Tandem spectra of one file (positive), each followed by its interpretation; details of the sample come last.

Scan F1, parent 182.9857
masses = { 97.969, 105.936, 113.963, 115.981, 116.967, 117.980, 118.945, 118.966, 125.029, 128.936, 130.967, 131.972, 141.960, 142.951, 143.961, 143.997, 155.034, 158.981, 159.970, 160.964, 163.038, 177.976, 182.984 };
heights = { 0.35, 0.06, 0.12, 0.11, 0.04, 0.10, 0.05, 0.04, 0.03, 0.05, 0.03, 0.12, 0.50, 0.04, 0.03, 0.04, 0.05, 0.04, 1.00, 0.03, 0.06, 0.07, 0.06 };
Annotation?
Reads as inorganic or metal-containing ion. Confidence 0.80. Observed at 1.5 min.

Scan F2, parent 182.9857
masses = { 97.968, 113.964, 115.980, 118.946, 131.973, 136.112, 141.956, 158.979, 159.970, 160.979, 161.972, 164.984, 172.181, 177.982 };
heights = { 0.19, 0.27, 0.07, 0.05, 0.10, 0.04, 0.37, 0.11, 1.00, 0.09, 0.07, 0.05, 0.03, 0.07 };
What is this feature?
Reads as inorganic or metal-containing ion. Confidence 0.80. Observed at 1.4 min.

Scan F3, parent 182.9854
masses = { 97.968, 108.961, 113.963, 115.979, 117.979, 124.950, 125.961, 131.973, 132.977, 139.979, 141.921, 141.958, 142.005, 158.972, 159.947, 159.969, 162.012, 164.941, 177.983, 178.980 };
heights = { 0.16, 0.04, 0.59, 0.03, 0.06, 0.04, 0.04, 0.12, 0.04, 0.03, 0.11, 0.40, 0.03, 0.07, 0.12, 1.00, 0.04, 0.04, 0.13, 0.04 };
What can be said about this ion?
Reads as inorganic or metal-containing ion. Confidence 0.80. Observed at 1.5 min.

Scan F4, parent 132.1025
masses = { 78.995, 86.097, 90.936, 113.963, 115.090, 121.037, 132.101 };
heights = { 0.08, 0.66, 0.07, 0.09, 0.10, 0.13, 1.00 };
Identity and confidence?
Ion C6H14NO2+, likely [M+H]+ of C6H13NO2; structure open. This scan alone may not settle the call. Confidence 0.89. Observed at 1.8 min.
Structure candidates for C6H13NO2 [M+H]+, most likely first: Isoleucine, CCC(C)C(N)C(=O)O, p=23% | Leucine, CC(C)CC(N)C(=O)O, p=4% | not listed, p=73%
Peak assignments: m/z 86.097 C5H12N+ (loss of CH2O2) | m/z 132.101 precursor

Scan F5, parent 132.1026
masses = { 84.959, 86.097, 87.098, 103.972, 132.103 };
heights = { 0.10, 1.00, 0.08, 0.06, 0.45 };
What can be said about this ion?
[M+H]+ of C6H13NO2; a weak lead is Leucine, CC(C)CC(N)C(=O)O or something close to it. Confidence 0.62. Observed at 1.9 min.
Structure candidates for C6H13NO2 [M+H]+, most likely first: Leucine, CC(C)CC(N)C(=O)O, p=62% | Isoleucine, CCC(C)C(N)C(=O)O, p=6% | not listed, p=32%
Peak assignments: m/z 86.097 C5H12N+ (loss of CH2O2) | m/z 132.103 precursor

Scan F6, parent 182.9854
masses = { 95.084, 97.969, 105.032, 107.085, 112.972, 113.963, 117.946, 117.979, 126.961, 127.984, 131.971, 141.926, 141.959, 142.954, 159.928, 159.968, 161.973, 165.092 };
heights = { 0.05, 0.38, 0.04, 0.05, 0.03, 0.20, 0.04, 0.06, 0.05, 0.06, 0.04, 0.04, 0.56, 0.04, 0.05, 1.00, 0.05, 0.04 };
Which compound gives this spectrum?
Reads as inorganic or metal-containing ion. Confidence 0.80. Observed at 1.5 min.

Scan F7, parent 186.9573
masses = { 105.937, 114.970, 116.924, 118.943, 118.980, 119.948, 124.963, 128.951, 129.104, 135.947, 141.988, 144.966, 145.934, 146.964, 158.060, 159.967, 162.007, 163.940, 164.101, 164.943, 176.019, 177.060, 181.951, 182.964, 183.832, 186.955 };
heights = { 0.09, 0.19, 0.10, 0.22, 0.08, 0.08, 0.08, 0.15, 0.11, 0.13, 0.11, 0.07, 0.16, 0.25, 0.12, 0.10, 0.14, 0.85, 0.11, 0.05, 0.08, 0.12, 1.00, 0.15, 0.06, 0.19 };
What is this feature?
Reads as inorganic or metal-containing ion. Confidence 0.80. Observed at 1.9 min.

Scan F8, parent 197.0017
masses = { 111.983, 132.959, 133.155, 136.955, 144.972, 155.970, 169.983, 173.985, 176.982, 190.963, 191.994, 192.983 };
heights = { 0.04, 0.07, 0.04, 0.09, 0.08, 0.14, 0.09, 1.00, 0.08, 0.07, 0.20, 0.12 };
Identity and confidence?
Reads as inorganic or metal-containing ion. Confidence 0.80. Observed at 1.4 min.

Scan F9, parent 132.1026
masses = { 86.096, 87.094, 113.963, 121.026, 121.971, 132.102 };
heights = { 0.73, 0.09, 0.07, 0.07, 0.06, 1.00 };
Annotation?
Ion C6H14NO2+, likely [M+H]+ of C6H13NO2; structure open. Likely class: Carboxylic acids and derivatives. Confidence 0.75. Observed at 1.7 min.
Peak assignments: m/z 86.096 C5H12N+ (loss of CH2O2) | m/z 132.102 precursor

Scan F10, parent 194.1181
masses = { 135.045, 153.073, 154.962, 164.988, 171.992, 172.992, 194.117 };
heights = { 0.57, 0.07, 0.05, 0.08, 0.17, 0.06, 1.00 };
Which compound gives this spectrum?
Ion formula probably C11H16NO2+. Confidence 0.65. Observed at 1.6 min.
Peak assignments: m/z 135.045 C8H7O2+ (loss of C3H9N) | m/z 194.117 precursor

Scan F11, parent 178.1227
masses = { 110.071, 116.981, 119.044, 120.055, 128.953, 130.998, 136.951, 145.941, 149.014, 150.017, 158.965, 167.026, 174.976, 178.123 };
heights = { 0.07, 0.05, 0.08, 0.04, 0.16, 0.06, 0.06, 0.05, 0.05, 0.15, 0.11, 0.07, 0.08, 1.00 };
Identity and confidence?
Ion formula probably C11H16NO+. This scan alone may not settle the call. Observed at 1.6 min.

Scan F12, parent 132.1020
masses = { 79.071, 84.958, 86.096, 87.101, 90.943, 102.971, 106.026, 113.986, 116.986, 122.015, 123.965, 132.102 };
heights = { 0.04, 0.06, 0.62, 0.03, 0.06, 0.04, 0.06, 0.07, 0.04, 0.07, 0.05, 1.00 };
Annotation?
Ion C6H14NO2+, likely [M+H]+ of C6H13NO2; structure open. Likely class: Carboxylic acids and derivatives. This scan alone may not settle the call. Confidence 0.92. Observed at 1.4 min.
Structure candidates for C6H13NO2 [M+H]+, most likely first: Leucine, CC(C)CC(N)C(=O)O, p=16% | Isoleucine, CCC(C)C(N)C(=O)O, p=4% | not listed, p=80%
Peak assignments: m/z 86.096 C5H12N+ (loss of CH2O2) | m/z 132.102 precursor

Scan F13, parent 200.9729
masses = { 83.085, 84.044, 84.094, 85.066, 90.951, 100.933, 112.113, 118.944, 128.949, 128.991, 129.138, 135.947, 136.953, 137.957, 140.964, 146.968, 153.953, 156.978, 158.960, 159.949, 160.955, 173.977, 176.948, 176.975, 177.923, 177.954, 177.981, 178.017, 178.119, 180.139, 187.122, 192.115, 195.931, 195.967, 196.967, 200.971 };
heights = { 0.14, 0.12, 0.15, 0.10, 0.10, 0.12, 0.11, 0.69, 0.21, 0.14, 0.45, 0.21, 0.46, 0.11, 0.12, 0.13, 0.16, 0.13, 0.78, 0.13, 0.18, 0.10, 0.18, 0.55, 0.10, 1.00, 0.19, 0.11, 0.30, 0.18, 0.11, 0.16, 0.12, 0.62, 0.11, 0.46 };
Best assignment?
Unknown. Observed at 1.7 min.

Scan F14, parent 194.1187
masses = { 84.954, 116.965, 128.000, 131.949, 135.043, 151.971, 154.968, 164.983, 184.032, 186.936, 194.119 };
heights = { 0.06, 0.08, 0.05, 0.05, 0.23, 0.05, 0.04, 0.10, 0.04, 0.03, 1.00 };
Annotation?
Ion formula C11H16NO2+; adduct and structure open. This scan alone may not settle the call. Observed at 1.5 min.

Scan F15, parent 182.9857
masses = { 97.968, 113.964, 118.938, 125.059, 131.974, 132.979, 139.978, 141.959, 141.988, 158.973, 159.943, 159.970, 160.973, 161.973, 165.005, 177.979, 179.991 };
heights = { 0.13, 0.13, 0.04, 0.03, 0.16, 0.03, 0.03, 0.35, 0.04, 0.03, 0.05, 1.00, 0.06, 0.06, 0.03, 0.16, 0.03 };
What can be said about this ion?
Reads as inorganic or metal-containing ion. Confidence 0.80. Observed at 1.5 min.

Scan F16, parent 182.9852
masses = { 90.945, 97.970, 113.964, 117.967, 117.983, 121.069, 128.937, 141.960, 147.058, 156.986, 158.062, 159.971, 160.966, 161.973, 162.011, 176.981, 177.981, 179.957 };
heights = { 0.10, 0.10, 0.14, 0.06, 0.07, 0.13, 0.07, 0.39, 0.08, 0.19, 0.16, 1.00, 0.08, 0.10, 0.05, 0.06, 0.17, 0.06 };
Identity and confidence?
Reads as inorganic or metal-containing ion. Confidence 0.80. Observed at 1.8 min.

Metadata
Instrument: maXis
Run type: blank
Method: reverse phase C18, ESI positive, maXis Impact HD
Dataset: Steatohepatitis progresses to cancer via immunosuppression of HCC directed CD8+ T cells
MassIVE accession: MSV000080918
